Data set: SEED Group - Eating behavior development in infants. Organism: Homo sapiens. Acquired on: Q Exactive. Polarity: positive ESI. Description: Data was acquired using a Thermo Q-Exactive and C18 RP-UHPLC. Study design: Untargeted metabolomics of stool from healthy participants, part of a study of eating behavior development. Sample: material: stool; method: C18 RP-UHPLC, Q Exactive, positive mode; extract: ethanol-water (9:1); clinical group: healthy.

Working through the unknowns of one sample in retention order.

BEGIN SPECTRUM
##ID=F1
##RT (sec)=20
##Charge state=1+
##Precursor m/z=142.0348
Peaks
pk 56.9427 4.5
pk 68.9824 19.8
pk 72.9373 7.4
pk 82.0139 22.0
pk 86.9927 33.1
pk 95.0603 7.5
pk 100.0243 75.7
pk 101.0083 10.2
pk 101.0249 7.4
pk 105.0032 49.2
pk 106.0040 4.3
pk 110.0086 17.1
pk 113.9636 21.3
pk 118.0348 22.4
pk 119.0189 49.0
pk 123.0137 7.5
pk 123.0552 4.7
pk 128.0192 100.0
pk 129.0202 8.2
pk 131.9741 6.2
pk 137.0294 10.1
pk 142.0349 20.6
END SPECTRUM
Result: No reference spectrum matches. No confident formula. Neutral losses: CH4O to 110.0086, C2H2O to 100.0243, C2H4O2 to 82.0139.

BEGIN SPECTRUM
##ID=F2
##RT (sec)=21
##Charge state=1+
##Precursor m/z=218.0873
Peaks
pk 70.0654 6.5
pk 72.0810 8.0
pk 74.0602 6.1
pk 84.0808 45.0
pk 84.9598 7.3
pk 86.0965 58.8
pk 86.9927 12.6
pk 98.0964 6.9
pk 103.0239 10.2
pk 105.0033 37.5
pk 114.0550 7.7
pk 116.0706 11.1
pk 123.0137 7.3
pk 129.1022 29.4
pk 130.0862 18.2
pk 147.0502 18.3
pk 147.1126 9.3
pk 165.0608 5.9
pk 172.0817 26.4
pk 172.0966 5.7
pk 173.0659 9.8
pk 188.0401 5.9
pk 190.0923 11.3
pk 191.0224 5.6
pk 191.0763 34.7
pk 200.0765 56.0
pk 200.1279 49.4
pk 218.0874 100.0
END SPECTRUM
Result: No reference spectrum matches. No confident formula. Neutral losses: H2O to 200.0765, HCN to 191.0763, CO to 190.0923, CH2O2 to 172.0817. Fragments with one fitting formula: 147.1126 C6H15N2O2+.

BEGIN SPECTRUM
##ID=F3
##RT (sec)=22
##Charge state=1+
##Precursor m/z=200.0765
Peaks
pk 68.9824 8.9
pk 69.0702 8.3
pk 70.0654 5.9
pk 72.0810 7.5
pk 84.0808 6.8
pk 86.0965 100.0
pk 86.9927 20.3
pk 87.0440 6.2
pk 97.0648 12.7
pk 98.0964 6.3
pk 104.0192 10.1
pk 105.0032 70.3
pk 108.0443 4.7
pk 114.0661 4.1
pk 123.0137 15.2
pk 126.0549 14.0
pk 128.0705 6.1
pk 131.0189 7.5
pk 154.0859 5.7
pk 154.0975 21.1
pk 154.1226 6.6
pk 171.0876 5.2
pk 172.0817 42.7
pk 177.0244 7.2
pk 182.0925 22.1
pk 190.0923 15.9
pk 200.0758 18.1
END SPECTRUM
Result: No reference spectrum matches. No confident formula. Neutral losses: CO to 172.0817.

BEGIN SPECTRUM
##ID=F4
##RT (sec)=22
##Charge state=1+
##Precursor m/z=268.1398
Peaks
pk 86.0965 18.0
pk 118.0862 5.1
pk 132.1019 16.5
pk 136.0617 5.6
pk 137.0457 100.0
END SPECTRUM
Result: C11H18N5O3+; most likely C11H17N5O3 as [M+H]+. No structure assigned. Estimated probability 0.90.
Peak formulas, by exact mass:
- 86.0965 = C5H12N+ loss of C6H6N4O3
- 118.0862 = C5H12NO2+ loss of C6H6N4O
- 132.1019 = C6H14NO2+ loss of C5H4N4O
- 136.0617 = C5H6N5+ loss of C6H12O3
- 137.0457 = C5H5N4O+ loss of C6H13NO2

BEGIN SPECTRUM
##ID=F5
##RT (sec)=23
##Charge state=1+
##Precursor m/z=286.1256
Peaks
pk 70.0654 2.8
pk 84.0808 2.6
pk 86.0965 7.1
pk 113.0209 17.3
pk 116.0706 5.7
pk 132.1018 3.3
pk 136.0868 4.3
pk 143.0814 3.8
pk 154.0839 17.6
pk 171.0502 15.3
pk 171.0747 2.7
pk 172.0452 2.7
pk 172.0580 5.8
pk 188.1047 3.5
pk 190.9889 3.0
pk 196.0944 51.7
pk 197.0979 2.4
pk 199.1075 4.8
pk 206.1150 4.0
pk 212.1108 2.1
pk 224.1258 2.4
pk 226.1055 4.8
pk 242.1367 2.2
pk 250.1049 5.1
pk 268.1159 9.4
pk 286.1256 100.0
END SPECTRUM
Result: C11H21NNaO6+; most likely C11H21NO6 as [M+Na]+. No structure assigned. Estimated probability 0.82.
Peak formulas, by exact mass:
- 70.0654 = C4H8N+
- 84.0808 = C5H10N+
- 86.0965 = C5H12N+
- 113.0209 = C3H6NaO3+ loss of C8H15NO3
- 116.0706 = C5H10NO2+ loss of C6H11NaO4
- 132.1018 = C6H14NO2+ loss of C5H7NaO4
- 154.0839 = C6H13NNaO2+ loss of C5H8O4
- 172.0580 = C5H11NNaO4+ loss of C6H10O2
- 196.0944 = C8H15NNaO3+ loss of C3H6O3
- 206.1150 = C10H17NNaO2+ loss of CH4O4
- 224.1258 = C10H19NNaO3+ loss of CH2O3
- 226.1055 = C9H17NNaO4+ loss of C2H4O2
- 242.1367 = C10H21NNaO4+ loss of CO2
- 268.1159 = C11H19NNaO5+ loss of H2O
- 286.1256 = C11H21NNaO6+ (precursor)

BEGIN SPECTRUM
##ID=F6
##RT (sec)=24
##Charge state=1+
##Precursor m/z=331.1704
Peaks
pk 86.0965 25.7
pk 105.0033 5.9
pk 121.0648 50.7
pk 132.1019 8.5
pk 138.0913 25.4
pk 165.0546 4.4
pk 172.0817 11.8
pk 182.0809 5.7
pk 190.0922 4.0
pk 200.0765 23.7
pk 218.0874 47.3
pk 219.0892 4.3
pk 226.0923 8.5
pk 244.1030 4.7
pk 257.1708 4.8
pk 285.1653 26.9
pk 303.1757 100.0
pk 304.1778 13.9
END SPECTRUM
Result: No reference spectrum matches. No confident formula. Neutral losses: CO to 303.1757, CH2O2 to 285.1653. Fragments with one fitting formula: 138.0913 C8H12NO+, 132.1019 C6H14NO2+, 121.0648 C8H9O+, 86.0965 C5H12N+. Possible markers: 86.0965 (leucine or isoleucine immonium).

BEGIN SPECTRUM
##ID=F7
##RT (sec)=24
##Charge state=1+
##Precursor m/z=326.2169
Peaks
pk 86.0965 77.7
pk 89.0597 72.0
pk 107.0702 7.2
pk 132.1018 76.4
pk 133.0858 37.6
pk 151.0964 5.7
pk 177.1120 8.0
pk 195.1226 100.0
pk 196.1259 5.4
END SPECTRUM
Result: Tentative composition C14H32NO7+. Another ion of the same compound would help confirm this. Estimated probability 0.70.
Peak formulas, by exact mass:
- 86.0965 = C5H12N+
- 89.0597 = C4H9O2+
- 107.0702 = C4H11O3+
- 132.1018 = C6H14NO2+ loss of C8H18O5
- 151.0964 = C6H15O4+ loss of C8H17NO3
- 177.1120 = C8H17O4+ loss of C6H15NO3
- 195.1226 = C8H19O5+ loss of C6H13NO2

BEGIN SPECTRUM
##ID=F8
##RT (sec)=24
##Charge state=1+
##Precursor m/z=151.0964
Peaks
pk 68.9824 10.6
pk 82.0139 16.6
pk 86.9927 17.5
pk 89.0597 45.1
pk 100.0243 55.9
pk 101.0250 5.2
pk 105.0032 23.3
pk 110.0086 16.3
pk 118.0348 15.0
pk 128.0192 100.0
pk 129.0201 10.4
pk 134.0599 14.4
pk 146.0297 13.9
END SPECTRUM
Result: The ion is C6H15O4+. Some main peaks are unassigned, so the spectrum may be mixed.

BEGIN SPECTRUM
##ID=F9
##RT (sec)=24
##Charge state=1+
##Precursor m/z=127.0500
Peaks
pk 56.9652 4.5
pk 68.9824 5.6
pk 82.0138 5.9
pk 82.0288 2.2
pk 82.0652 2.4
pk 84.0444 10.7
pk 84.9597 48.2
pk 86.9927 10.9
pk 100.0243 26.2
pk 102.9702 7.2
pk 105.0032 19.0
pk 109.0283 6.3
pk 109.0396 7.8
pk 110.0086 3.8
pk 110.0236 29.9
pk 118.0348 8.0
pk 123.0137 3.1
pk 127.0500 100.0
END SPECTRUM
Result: [M+H]+ of C5H6N2O2, probably Thymine, Cc1cnc(O)nc1O.

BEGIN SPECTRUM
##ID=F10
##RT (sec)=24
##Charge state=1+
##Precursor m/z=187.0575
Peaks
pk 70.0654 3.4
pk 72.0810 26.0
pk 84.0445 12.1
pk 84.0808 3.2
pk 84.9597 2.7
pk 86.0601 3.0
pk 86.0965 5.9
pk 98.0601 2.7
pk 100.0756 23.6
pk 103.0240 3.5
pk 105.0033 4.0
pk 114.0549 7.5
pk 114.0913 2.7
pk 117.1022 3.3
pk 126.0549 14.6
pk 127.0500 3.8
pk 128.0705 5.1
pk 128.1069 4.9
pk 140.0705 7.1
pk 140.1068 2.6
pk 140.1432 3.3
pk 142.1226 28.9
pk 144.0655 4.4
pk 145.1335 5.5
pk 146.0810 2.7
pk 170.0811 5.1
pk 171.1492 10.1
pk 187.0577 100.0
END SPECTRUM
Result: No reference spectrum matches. No confident formula. Fragments with one fitting formula: 127.0500 C5H7N2O2+, 114.0549 C5H8NO2+, 84.0445 C4H6NO+. Possible markers: 84.0445 (glutamate or glutamine fragment).

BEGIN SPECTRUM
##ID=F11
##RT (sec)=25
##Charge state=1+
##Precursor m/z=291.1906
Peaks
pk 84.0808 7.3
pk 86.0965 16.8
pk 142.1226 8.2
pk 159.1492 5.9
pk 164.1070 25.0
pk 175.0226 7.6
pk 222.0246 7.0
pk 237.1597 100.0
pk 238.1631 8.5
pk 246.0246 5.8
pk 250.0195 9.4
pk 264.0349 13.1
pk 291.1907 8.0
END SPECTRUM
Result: Tentative composition C13H27N2O5+. Estimated probability 0.51.
Candidates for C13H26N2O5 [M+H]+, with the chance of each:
- CCC(=O)NCCCCCNCC(=O)C(O)C(O)CO (in silico) 13%
- something else 87%
Peak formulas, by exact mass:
- 84.0808 = C5H10N+
- 86.0965 = C5H12N+
- 142.1226 = C8H16NO+ loss of C5H11NO4
- 159.1492 = C8H19N2O+ loss of C5H8O4
- 164.1070 = C10H14NO+ loss of C3H13NO4
- 237.1597 = C13H21N2O2+ loss of 3 H2O
- 291.1907 = C13H27N2O5+ (precursor)

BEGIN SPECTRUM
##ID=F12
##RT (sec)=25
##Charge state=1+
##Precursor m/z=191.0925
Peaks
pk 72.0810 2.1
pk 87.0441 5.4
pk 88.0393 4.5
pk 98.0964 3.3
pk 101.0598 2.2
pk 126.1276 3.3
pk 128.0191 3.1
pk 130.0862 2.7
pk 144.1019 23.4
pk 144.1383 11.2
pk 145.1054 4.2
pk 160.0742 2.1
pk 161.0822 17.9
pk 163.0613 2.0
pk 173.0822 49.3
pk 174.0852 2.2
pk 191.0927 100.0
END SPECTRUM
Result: C9H11N4O+; most likely C9H10N4O as [M+H]+. No structure assigned. Estimated probability 0.83.
Candidates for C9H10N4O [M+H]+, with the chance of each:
- (2,4-diaminoquinazolin-6-yl)methanol, Nc1nc(N)c2cc(CO)ccc2n1 7%
- Cn1cnc(-c2ccc(O)c(N)c2)n1 (in silico) 5%
- something else 88%
Peak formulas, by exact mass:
- 161.0822 = C8H9N4+ loss of CH2O
- 163.0613 = C7H7N4O+ loss of C2H4
- 173.0822 = C9H9N4+ loss of H2O
- 191.0927 = C9H11N4O+ (precursor)

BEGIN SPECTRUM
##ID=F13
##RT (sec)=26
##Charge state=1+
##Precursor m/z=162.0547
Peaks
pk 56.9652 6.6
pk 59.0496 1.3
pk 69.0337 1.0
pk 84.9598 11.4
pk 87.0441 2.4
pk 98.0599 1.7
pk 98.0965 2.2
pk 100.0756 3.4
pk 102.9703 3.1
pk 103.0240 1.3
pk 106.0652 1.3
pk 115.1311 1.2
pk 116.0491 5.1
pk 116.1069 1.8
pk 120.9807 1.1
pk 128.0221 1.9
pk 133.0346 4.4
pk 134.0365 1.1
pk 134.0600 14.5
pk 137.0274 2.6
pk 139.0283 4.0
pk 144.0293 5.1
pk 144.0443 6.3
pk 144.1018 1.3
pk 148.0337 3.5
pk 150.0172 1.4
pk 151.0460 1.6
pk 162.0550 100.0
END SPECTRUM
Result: C9H8NO2+; most likely C9H7NO2 as [M+H]+. No structure assigned.

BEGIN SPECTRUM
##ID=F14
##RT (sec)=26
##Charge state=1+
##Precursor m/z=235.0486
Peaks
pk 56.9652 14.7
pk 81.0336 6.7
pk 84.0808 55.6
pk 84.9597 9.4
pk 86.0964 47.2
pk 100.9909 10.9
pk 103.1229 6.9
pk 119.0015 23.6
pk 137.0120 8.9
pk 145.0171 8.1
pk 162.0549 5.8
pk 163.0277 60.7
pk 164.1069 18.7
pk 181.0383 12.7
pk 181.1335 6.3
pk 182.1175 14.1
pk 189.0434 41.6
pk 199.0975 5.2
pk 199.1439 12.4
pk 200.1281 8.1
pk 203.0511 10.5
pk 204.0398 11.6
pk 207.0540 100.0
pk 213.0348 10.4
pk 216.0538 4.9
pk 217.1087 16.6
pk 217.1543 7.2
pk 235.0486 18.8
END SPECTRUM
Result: Likely metal adduct ion. This scan alone may not settle the call. Estimated probability 0.88.

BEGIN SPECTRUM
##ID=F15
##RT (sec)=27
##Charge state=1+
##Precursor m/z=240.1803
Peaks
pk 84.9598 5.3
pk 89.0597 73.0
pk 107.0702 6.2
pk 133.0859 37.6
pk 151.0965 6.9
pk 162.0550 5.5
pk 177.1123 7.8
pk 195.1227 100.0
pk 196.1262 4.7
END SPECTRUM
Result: [M+NH4]+ of C10H22O5, probably 3,6,9,12-Tetraoxatetradecan-1-ol, CCOCCOCCOCCOCCO. Estimated probability 0.72.
Candidates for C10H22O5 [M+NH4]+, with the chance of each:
- 3,6,9,12-Tetraoxatetradecan-1-ol, CCOCCOCCOCCOCCO 72%
- something else 28%
Peak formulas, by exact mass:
- 89.0597 = C4H9O2+ loss of C6H17NO3
- 107.0702 = C4H11O3+ (piece *OCCOCCO)
- 151.0965 = C6H15O4+ (piece *OCCOCCOCCO)
- 177.1123 = C8H17O4+ loss of C2H9NO
- 195.1227 = C8H19O5+ loss of C2H7N

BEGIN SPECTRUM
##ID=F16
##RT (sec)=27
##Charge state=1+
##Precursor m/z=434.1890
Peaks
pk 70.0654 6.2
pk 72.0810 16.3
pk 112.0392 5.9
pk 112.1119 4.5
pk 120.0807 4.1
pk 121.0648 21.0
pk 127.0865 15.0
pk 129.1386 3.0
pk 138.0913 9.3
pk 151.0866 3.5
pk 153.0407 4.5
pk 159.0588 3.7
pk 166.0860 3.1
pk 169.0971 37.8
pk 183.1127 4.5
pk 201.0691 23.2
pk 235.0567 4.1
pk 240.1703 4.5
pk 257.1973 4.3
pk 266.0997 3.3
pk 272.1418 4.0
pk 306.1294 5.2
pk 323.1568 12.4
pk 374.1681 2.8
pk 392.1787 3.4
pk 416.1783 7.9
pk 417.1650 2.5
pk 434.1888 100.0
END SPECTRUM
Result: C17H32N5O4S2+; most likely C17H31N5O4S2 as [M+H]+. No structure assigned. Class: Carboxylic acids and derivatives. Estimated probability 0.85.
Peak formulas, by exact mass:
- 70.0654 = C4H8N+
- 72.0810 = C4H10N+
- 112.0392 = C5H6NO2+
- 112.1119 = C7H14N+
- 120.0807 = C8H10N+
- 121.0648 = C8H9O+
- 127.0865 = C6H11N2O+
- 129.1386 = C7H17N2+
- 138.0913 = C8H12NO+
- 151.0866 = C8H11N2O+
- 159.0588 = C6H11N2OS+
- 166.0860 = C9H12NO2+
- 169.0971 = C8H13N2O2+
- 183.1127 = C9H15N2O2+
- 240.1703 = C12H22N3O2+ loss of C5H10N2O2S2
- 257.1973 = C12H25N4O2+ loss of C5H7NO2S2
- 266.0997 = C9H20N3O2S2+ loss of C8H12N2O2
- 272.1418 = C12H22N3O2S+ loss of C5H10N2O2S
- 306.1294 = C12H24N3O2S2+ loss of C5H8N2O2
- 323.1568 = C12H27N4O2S2+ loss of C5H5NO2
- 374.1681 = C15H28N5O2S2+ loss of C2H4O2
- 392.1787 = C15H30N5O3S2+ loss of C2H2O
- 416.1783 = C17H30N5O3S2+ loss of H2O
- 434.1888 = C17H32N5O4S2+ (precursor)

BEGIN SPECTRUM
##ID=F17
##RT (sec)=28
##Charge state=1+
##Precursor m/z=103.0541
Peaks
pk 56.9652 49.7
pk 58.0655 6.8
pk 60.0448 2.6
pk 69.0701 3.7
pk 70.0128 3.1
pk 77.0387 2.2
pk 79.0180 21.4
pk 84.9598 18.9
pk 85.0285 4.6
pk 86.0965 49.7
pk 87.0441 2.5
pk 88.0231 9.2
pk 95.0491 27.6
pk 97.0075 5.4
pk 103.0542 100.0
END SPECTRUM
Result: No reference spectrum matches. No confident formula.

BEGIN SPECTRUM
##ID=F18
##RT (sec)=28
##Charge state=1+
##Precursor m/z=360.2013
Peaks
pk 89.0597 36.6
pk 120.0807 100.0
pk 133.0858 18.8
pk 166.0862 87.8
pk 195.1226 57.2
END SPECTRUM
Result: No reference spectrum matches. Tentative formulas, best first: C17H30NO7+ (score 0.89, explains 86%). Under C17H30NO7+: assigned ions: 195.1226 C8H19O5+, 166.0862 C9H12NO2+, 89.0597 C4H9O2+.

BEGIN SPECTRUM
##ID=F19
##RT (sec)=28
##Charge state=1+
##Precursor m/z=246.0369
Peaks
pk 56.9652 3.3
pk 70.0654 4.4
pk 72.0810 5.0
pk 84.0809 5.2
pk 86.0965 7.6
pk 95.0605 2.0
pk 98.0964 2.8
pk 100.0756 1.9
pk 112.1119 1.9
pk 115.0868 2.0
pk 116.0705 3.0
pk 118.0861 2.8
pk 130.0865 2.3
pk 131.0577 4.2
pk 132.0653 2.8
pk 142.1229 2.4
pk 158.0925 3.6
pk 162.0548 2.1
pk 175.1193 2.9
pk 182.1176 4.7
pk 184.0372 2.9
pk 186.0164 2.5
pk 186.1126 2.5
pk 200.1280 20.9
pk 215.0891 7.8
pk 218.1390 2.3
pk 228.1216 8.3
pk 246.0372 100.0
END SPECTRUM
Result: The ion is C10H9NNaO5+. Another ion of the same compound would help confirm this.
